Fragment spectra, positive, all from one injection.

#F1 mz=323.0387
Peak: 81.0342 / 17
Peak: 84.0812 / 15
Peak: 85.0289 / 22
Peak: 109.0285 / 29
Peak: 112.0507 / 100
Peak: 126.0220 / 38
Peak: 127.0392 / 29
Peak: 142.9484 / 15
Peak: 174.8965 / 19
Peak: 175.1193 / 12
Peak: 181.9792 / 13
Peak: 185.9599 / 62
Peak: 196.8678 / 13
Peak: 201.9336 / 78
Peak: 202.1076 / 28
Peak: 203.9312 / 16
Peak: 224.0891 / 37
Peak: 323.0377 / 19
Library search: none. No formula scored well. Low-mass fragments fit 112.0507 C4H6N3O+, 85.0289 C4H5O2+, 84.0812 C5H10N+, 81.0342 C5H5O+. Retention 0.4 min.

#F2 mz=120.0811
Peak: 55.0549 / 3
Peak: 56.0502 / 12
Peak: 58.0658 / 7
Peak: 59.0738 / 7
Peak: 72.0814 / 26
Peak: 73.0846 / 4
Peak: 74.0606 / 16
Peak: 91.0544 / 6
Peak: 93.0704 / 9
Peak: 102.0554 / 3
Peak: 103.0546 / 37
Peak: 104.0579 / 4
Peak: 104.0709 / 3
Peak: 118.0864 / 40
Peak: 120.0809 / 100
Composition C8H10N+; not identified further. Retention 0.4 min.

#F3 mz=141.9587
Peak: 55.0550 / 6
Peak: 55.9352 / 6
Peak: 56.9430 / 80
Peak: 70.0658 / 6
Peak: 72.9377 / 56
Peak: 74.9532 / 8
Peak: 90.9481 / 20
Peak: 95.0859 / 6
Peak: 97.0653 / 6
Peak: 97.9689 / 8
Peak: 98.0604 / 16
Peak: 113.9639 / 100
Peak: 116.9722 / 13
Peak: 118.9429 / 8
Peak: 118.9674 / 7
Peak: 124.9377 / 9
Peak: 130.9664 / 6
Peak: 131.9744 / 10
Likely inorganic or metal-containing ion. Retention 0.4 min.

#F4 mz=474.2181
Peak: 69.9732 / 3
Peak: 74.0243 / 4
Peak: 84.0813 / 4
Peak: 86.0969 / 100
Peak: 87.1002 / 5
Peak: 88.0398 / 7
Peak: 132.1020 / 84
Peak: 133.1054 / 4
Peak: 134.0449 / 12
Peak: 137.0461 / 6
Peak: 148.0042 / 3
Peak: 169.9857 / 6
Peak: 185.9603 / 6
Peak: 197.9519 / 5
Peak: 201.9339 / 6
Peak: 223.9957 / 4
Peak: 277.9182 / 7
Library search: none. No formula scored well. Low-mass fragments fit 137.0461 C5H5N4O+, 88.0398 C3H6NO2+, 86.0969 C5H12N+. Retention 0.4 min.

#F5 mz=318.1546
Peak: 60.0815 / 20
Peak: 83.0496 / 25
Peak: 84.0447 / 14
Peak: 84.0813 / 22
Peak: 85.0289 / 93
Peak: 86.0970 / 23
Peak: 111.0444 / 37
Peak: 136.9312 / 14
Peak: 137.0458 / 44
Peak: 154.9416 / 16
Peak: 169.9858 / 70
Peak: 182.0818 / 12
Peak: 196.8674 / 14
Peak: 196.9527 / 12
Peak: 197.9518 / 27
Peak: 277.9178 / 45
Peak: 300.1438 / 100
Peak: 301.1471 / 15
A weak lead: CAR 7:2;O3, C14H23NO7, [M+H]+. Retention 0.4 min.
Annotated peaks: 60.0815 = C3H10N+; 83.0496 = C5H7O+; 84.0447 = C4H6NO+; 84.0813 = C5H10N+; 85.0289 = C4H5O2+; 86.0970 = C5H12N+; 111.0444 = C6H7O2+; 137.0458 = C4H9O5+; 182.0818 = C9H12NO3+; 300.1438 = C14H22NO6+ (H2O lost)

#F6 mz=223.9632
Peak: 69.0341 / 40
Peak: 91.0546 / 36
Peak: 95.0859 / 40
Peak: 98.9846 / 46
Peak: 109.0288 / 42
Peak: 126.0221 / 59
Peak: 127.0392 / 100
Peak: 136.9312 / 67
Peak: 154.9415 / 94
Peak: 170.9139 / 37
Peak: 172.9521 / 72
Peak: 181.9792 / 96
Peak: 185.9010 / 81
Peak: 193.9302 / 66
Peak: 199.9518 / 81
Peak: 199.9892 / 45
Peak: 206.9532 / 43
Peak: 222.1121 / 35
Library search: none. No formula scored well. Retention 0.4 min.

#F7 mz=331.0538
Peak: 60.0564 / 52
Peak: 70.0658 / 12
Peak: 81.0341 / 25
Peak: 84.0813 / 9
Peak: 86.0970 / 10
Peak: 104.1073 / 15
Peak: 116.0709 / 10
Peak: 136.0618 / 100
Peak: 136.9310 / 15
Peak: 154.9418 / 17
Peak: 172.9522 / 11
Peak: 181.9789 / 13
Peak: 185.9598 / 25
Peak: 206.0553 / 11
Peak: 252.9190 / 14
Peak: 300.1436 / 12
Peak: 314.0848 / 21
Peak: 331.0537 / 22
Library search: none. No formula scored well. Low-mass fragments fit 116.0709 C5H10NO2+, 104.1073 C5H14NO+, 86.0970 C5H12N+, 84.0813 C5H10N+, 81.0341 C5H5O+, 70.0658 C4H8N+. Often a marker: 104.1073 (choline); isomers are possible. Retention 0.4 min.

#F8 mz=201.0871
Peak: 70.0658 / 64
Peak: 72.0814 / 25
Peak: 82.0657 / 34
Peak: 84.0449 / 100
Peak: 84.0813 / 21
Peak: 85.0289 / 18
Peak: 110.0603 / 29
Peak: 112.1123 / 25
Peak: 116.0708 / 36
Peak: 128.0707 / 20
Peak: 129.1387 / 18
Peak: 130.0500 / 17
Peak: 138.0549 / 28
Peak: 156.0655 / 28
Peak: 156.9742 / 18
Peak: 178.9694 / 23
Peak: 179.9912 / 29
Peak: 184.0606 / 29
Tentative composition C8H13N2O4+. This spectrum alone may not be enough to confirm it. Retention 0.4 min.
Annotated peaks: 70.0658 = C4H8N+; 72.0814 = C4H10N+; 82.0657 = C5H8N+; 84.0449 = C4H6NO+; 84.0813 = C5H10N+; 85.0289 = C4H5O2+; 110.0603 = C6H8NO+ (C2H5NO3 lost); 116.0708 = C5H10NO2+ (C3H3NO2 lost); 128.0707 = C6H10NO2+ (C2H3NO2 lost); 130.0500 = C5H8NO3+ (C3H5NO lost); 138.0549 = C7H8NO2+ (CH5NO2 lost); 156.0655 = C7H10NO3+ (CH3NO lost); 184.0606 = C8H10NO4+ (NH3 lost)

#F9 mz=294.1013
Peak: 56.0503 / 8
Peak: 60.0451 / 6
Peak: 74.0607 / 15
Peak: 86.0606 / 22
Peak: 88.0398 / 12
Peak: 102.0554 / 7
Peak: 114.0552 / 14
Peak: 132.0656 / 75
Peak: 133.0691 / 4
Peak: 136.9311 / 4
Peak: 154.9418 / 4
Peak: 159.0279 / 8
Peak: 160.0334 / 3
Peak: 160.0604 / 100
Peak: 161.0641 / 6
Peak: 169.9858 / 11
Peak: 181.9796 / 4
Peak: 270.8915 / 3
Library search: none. Candidate ion formulas, none certain: C11H20NO6S+, score 0.23. Low-mass fragments fit 132.0656 C5H10NO3+, 114.0552 C5H8NO2+, 102.0554 C4H8NO2+, 88.0398 C3H6NO2+, 86.0606 C4H8NO+, 74.0607 C3H8NO+, 60.0451 C2H6NO+, 56.0503 C3H6N+. Retention 0.4 min.

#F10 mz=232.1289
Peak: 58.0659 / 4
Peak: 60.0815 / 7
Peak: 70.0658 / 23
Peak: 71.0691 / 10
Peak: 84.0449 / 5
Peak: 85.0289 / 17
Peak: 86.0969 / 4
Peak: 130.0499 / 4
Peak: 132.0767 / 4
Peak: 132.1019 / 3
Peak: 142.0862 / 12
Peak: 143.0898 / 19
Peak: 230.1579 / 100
Tentative composition C9H18N3O4+. This spectrum alone may not be enough to confirm it. Much of the strong signal is not assigned to this ion. Retention 0.4 min.

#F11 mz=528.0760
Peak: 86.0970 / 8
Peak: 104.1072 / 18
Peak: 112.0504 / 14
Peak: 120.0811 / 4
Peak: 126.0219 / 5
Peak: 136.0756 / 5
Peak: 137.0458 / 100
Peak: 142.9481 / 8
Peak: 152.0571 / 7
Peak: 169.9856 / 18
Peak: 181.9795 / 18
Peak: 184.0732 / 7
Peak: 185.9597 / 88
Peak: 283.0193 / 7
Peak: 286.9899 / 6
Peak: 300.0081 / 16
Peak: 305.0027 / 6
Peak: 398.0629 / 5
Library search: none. No formula scored well. Low-mass fragments fit 112.0504 C4H6N3O+, 104.1072 C5H14NO+, 86.0970 C5H12N+. Often a marker: 104.1072 (choline); isomers are possible. Retention 0.4 min.

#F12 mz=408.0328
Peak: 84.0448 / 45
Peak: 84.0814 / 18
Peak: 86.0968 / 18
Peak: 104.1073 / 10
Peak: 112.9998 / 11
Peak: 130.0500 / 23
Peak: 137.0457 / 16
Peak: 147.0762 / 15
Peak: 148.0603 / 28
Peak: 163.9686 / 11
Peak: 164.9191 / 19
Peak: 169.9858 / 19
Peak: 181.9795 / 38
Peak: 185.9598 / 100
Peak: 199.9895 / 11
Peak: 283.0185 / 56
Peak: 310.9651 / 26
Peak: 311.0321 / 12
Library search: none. No formula scored well. Low-mass fragments fit 147.0762 C5H11N2O3+, 130.0500 C5H8NO3+, 104.1073 C5H14NO+, 86.0968 C5H12N+, 84.0814 C5H10N+, 84.0448 C4H6NO+. Often a marker: 86.0968 (leucine or isoleucine immonium), 84.0814 (lysine or pipecolate immonium), 84.0448 (glutamate or glutamine fragment); isomers are possible. Retention 0.4 min.

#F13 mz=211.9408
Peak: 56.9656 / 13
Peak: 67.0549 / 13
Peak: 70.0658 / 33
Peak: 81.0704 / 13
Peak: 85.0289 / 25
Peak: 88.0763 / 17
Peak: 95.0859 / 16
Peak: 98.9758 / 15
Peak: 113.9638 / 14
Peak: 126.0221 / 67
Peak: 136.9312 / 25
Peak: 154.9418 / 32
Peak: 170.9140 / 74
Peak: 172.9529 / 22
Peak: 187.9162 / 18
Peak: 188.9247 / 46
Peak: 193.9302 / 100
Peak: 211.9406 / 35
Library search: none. No formula scored well. Losses from the precursor: H2O to 193.9302, H3PO4 to 113.9638. Retention 0.4 min.

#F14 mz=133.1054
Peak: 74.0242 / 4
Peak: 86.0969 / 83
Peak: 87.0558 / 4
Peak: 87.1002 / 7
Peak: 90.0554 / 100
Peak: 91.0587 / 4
Likely formula C6H13NO2 ([M+H]+, ion C6H14NO2+). Class: Carboxylic acids and derivatives. The selected precursor is its M+1 isotope peak. Retention 0.4 min.

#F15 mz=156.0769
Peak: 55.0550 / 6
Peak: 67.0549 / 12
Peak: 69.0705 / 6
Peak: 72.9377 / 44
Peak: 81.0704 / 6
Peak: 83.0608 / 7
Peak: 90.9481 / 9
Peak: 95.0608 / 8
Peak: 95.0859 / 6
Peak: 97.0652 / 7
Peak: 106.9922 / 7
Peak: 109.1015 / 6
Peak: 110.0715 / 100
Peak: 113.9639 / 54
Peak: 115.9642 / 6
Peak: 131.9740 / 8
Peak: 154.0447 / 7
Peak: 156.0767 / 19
Likely histidine, NC(Cc1c[nH]cn1)C(=O)O (C6H9N3O2, [M+H]+). Retention 0.4 min.
Annotated peaks: 55.0550 = C4H7+; 67.0549 = C5H7+ (CH3N3O2 lost); 69.0705 = C5H9+ (CHN3O2 lost); 83.0608 = C4H7N2+ (C2H3NO2 lost); 95.0608 = C5H7N2+ (CH3NO2 lost); 110.0715 = C5H8N3+ histidine immonium; 156.0767 = precursor
Possible structures for C6H9N3O2 [M+H]+ (probability): histidine, NC(Cc1c[nH]cn1)C(=O)O: 81%; other: 19%

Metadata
Organism: Mus musculus
MS platform: Q Exactive
Preparation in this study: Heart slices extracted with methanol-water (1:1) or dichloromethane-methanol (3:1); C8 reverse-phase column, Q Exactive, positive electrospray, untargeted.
Material: heart slices
Latitude and longitude as deposited: 35.19 N, 97.44 W
Method: C8 column, positive mode, Q Exactive
Extract: methanol-water (1:1)
Project: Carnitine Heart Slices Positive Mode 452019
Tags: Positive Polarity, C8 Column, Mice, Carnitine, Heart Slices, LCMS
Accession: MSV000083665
